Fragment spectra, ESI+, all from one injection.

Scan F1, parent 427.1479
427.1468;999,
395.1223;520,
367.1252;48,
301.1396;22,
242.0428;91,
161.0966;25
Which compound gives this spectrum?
Neutral losses: CH4O to 395.1223. Formula candidates: C20H24N2NaO7+, score 0.50. Top candidate: [M+Na]+ of C20H24N2O7. If C20H24N2NaO7+: fragments: 395.1223 C19H20N2NaO6+, 367.1252 C18H20N2NaO5+, 301.1396 C13H21N2O6+, 242.0428 C11H9NNaO4+, 161.0966 C11H13O+. RT = 157 s

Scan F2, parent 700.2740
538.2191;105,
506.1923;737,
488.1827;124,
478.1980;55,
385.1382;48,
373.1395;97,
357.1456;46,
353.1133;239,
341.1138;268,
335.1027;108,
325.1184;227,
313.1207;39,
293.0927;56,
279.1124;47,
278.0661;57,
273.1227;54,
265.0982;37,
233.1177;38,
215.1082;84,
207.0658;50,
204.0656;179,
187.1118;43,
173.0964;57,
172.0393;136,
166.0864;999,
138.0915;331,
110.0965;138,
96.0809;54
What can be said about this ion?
Best ion formula, uncertain: C34H42N3O13+. Estimated probability 0.73. RT = 164 s.
Assigned peaks: 538.2191 C28H32N3O8+; 506.1923 C27H28N3O7+; 488.1827 C27H26N3O6+; 478.1980 C26H28N3O6+; 385.1382 C20H21N2O6+; 373.1395 C19H21N2O6+; 357.1456 C19H21N2O5+; 353.1133 C19H17N2O5+; 341.1138 C18H17N2O5+; 335.1027 C19H15N2O4+; 325.1184 C18H17N2O4+; 293.0927 C17H13N2O3+; 279.1124 C17H15N2O2+; 278.0661 C13H12NO6+; 273.1227 C15H17N2O3+; 207.0658 C11H11O4+; 204.0656 C11H10NO3+; 187.1118 C13H15O+; 173.0964 C12H13O+; 172.0393 C10H6NO2+; 166.0864 C9H12NO2+; 138.0915 C8H12NO+; 110.0965 C7H12N+; 96.0809 C6H10N+

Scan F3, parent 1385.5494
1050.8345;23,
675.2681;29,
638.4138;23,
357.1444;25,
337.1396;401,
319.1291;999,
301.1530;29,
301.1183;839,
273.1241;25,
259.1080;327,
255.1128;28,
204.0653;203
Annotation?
C70H81N8O22+; most likely C35H40N4O11 as [2M+H]+. No structure assigned. This ion alone may not settle the call. Estimated probability 0.72. RT = 167 s.
Assigned peaks: 301.1183 C16H17N2O4+; 259.1080 C14H15N2O3+; 204.0653 C11H10NO3+

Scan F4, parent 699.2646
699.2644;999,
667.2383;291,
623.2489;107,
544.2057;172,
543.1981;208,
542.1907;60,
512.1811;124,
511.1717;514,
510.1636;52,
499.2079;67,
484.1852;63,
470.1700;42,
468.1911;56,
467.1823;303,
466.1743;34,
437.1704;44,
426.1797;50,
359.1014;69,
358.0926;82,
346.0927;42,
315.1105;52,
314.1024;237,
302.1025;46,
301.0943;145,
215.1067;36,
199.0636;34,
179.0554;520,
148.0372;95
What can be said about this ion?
Best ion formula, uncertain: C35H40N4NaO10+. This scan alone may not settle the call. Estimated probability 0.65. RT = 171 s.
Assigned peaks: 699.2644 C35H40N4NaO10+ (precursor); 667.2383 C34H36N4NaO9+ (CH4O lost); 544.2057 C28H31N3NaO7+; 510.1636 C27H25N3NaO6+; 466.1743 C26H25N3NaO4+; 358.0926 C18H16NO7+; 346.0927 C17H16NO7+; 314.1024 C17H16NO5+; 302.1025 C16H16NO5+; 215.1067 C14H15O2+; 179.0554 C6H11O6+; 148.0372 C6H7NNaO2+
Structure candidates for C35H40N4O10 [M+Na]+, most likely first: Ep-PxB-3, COC(=O)C1C(=O)c2c([nH]c(Cc3[nH]c(C=O)c(C)c3CCO)c2C)C1c1[nH]c(C=C2NC(=O)C(C(O)CO)=C2C)c(C)c1CCC(=O)O (in silico), p=0.14; not listed, p=0.86

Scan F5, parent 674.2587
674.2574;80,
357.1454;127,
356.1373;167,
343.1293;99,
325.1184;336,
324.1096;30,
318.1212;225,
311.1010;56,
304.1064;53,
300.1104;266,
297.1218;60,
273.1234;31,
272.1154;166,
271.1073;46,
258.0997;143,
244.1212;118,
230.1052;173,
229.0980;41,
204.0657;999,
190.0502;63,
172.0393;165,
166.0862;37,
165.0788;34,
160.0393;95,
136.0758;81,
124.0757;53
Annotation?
Low-mass fragments fit 136.0758 C8H10NO+, 124.0757 C7H10NO+. RT = 177 s

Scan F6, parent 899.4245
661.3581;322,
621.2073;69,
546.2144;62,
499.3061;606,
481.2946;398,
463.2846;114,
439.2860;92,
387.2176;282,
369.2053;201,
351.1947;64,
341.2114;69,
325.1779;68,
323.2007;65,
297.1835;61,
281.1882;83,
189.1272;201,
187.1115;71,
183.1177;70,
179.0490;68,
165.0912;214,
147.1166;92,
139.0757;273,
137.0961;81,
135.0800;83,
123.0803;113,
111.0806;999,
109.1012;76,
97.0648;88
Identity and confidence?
Low-mass fragments fit 147.1166 C11H15+, 137.0961 C9H13O+, 111.0806 C7H11O+, 109.1012 C8H13+, 97.0648 C6H9O+. RT = 181 s

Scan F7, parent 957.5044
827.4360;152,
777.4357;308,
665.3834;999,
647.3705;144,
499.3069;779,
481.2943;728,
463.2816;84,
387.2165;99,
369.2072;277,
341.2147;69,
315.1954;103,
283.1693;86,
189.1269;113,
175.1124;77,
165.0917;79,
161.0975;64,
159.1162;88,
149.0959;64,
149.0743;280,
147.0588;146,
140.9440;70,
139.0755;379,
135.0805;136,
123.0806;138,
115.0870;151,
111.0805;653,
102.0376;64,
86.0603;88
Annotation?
Low-mass fragments fit 165.0917 C10H13O2+, 159.1162 C12H15+, 135.0805 C9H11O+, 123.0806 C8H11O+, 115.0870 C5H11N2O+, 111.0805 C7H11O+, 86.0603 C4H8NO+. RT = 190 s

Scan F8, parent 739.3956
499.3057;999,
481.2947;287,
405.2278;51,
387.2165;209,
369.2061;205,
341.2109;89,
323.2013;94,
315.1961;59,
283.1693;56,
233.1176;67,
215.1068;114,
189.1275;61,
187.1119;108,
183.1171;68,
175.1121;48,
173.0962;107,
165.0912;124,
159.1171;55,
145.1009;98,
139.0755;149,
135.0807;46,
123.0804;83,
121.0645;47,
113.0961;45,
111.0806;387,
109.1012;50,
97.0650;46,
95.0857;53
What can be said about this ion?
C38H59O14+; most likely C38H58O14 as [M+H]+. No structure assigned. Class: Steroids and steroid derivatives. Estimated probability 0.73. RT = 194 s.
Assigned peaks: 499.3057 C30H43O6+; 481.2947 C30H41O5+; 405.2278 C23H33O6+; 387.2165 C23H31O5+; 369.2061 C23H29O4+; 341.2109 C22H29O3+; 323.2013 C22H27O2+; 315.1961 C20H27O3+; 283.1693 C19H23O2+; 233.1176 C14H17O3+; 215.1068 C14H15O2+; 189.1275 C13H17O+; 187.1119 C13H15O+; 183.1171 C14H15+; 175.1121 C12H15O+; 173.0962 C12H13O+; 165.0912 C10H13O2+; 159.1171 C12H15+; 145.1009 C11H13+; 139.0755 C8H11O2+; 135.0807 C9H11O+; 123.0804 C8H11O+; 121.0645 C8H9O+; 113.0961 C7H13O+; 111.0806 C7H11O+; 109.1012 C8H13+; 97.0650 C6H9O+; 95.0857 C7H11+
Structure candidates for C38H58O14 [M+H]+, most likely first: CC(=O)OC(C)(C)C=CC(=O)C(C)(O)C1C(O)CC2(C)C3C(O)C=C4C(CC(OC5OC(CO)C(O)C(O)C5O)C(O)C4(C)C)C3(C)C(=O)CC12C (in silico), p=0.15; not listed, p=0.85

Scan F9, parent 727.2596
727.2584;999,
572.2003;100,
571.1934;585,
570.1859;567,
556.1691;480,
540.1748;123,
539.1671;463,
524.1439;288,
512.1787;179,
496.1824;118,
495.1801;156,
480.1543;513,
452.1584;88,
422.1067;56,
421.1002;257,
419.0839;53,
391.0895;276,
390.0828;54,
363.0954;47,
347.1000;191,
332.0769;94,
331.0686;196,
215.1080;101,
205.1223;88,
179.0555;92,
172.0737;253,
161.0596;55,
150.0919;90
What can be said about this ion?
Low-mass fragments fit 150.0919 C9H12NO+. RT = 208 s

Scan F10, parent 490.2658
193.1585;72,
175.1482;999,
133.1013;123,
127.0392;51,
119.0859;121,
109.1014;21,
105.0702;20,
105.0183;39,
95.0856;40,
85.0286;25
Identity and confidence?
Formula candidates: C23H40NO10+, score 0.90. Top candidate: [M+NH4]+ of C23H36O10. If C23H40NO10+: main product ions: 193.1585 C13H21O+, 175.1482 C13H19+, 133.1013 C10H13+, 127.0392 C6H7O3+, 119.0859 C9H11+. RT = 213 s

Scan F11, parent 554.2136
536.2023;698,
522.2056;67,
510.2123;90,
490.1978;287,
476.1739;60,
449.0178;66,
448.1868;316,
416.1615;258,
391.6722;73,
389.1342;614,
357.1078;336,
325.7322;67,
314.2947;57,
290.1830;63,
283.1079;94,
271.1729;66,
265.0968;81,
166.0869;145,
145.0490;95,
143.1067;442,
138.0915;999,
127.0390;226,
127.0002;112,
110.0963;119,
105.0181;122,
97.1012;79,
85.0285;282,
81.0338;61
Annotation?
Best ion formula, uncertain: C28H32N3O9+. Estimated probability 0.59. RT = 215 s.
Assigned peaks: 536.2023 C28H30N3O8+ (H2O lost); 490.1978 C27H28N3O6+ (CH2O2 + H2O lost); 448.1868 C25H26N3O5+; 416.1615 C24H22N3O4+; 389.1342 C19H21N2O7+; 357.1078 C18H17N2O6+; 283.1079 C16H15N2O3+; 265.0968 C16H13N2O2+; 166.0869 C9H12NO2+; 145.0490 C6H9O4+; 143.1067 C8H15O2+; 138.0915 C8H12NO+; 127.0390 C6H7O3+; 110.0963 C7H12N+; 105.0181 C3H5O4+; 97.1012 C7H13+; 85.0285 C4H5O2+; 81.0338 C5H5O+

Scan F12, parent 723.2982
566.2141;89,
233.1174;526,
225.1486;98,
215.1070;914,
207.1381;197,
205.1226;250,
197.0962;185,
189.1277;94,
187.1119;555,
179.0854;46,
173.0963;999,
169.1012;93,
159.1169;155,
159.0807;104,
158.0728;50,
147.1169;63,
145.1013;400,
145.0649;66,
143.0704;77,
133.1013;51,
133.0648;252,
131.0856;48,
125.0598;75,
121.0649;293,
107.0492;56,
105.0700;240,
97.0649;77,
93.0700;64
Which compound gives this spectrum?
Low-mass fragments fit 169.1012 C13H13+, 159.1169 C12H15+, 147.1169 C11H15+, 145.1013 C11H13+, 143.0704 C7H11O3+, 133.1013 C10H13+, 125.0598 C7H9O2+, 121.0649 C8H9O+, 107.0492 C7H7O+, 105.0700 C8H9+, 97.0649 C6H9O+, 93.0700 C7H9+. Formula candidates: C34H47N2O15+, score 0.34. RT = 218 s

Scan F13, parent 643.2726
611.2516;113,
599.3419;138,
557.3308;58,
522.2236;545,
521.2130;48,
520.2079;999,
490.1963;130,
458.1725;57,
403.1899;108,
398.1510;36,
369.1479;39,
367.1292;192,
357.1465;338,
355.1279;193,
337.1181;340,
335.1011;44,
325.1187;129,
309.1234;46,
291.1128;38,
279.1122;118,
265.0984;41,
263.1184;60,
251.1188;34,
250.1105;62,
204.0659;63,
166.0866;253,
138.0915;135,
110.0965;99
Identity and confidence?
Low-mass fragments fit 138.0915 C8H12NO+, 110.0965 C7H12N+. RT = 219 s

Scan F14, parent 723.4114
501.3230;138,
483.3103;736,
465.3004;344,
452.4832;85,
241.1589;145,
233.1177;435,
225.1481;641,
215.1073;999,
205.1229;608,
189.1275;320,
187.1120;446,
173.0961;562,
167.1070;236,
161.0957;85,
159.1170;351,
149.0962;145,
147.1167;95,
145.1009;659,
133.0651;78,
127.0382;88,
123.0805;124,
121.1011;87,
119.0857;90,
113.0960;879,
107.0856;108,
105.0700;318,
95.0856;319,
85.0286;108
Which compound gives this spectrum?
Formula candidates: C42H59O10+, score 0.69. Top candidate: [M+H]+ of C42H58O10. If C42H59O10+: fragment formulas: 501.3230 C30H45O6+, 483.3103 C30H43O5+, 465.3004 C30H41O4+, 241.1589 C17H21O+, 233.1177 C14H17O3+, 225.1481 C13H21O3+, 215.1073 C14H15O2+, 205.1229 C13H17O2+, 189.1275 C13H17O+, 187.1120 C13H15O+, 173.0961 C12H13O+, 167.1070 C10H15O2+, 161.0957 C11H13O+, 159.1170 C12H15+, 149.0962 C10H13O+, 147.1167 C11H15+, 145.1009 C11H13+, 133.0651 C9H9O+, 127.0382 C6H7O3+, 123.0805 C8H11O+, 121.1011 C9H13+, 119.0857 C9H11+, 113.0960 C7H13O+, 107.0856 C8H11+, 105.0700 C8H9+, 95.0856 C7H11+, 85.0286 C4H5O2+. RT = 226 s

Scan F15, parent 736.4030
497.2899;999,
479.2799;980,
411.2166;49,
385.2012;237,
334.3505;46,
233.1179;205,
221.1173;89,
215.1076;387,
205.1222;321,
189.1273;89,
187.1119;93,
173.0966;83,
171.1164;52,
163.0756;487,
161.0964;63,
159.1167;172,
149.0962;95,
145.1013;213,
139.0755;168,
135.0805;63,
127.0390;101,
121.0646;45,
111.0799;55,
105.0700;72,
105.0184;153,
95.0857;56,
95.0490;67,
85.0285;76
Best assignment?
Low-mass fragments fit 171.1164 C13H15+, 159.1167 C12H15+, 149.0962 C10H13O+, 145.1013 C11H13+, 135.0805 C9H11O+, 127.0390 C6H7O3+, 105.0700 C8H9+, 105.0184 C3H5O4+, 95.0857 C7H11+, 85.0285 C4H5O2+. Formula candidates: C37H58N3O12+, score 0.11. RT = 235 s

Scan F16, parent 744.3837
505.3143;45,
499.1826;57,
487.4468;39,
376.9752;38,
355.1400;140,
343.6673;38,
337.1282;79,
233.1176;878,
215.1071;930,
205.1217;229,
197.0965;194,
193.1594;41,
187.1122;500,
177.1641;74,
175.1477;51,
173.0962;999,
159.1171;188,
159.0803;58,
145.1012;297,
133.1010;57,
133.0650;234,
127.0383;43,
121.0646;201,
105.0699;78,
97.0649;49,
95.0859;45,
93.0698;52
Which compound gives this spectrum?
Low-mass fragments fit 159.1171 C12H15+, 145.1012 C11H13+, 133.1010 C10H13+, 105.0699 C8H9+, 93.0698 C7H9+. Formula candidates: C36H58NO15+, score 0.12. RT = 238 s

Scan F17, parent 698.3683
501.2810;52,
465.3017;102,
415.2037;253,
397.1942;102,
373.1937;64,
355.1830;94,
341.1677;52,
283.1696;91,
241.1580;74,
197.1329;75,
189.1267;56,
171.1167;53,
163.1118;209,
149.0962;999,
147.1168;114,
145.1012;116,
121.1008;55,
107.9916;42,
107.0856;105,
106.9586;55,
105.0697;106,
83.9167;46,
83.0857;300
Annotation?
Low-mass fragments fit 171.1167 C13H15+, 163.1118 C11H15O+, 149.0962 C10H13O+, 147.1168 C11H15+, 145.1012 C11H13+, 121.1008 C9H13+, 107.0856 C8H11+, 105.0697 C8H9+, 83.0857 C6H11+. Formula candidates: C35H57NO11P+, score 0.12. RT = 239 s

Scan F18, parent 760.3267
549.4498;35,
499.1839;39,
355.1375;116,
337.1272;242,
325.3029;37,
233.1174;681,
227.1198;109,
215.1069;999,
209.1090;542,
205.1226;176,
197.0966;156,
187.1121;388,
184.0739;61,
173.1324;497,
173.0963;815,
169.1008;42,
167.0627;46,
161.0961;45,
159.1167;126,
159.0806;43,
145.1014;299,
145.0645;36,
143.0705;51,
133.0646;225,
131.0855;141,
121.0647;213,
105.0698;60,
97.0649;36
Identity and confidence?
Low-mass fragments fit 173.1324 C13H17+, 159.1167 C12H15+, 145.1014 C11H13+, 143.0705 C7H11O3+, 131.0855 C10H11+, 121.0647 C8H9O+, 105.0698 C8H9+. RT = 246 s

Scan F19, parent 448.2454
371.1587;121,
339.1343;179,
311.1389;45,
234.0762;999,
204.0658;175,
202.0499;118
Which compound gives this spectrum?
Formula candidates: C19H40NNaO7P+, score 0.30. RT = 248 s

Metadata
Source: Cucumis melo
Acquired on: Q Exactive
Sample: treatment: Bacillus FZB42; material: leaf 6
Title: bacterized plants
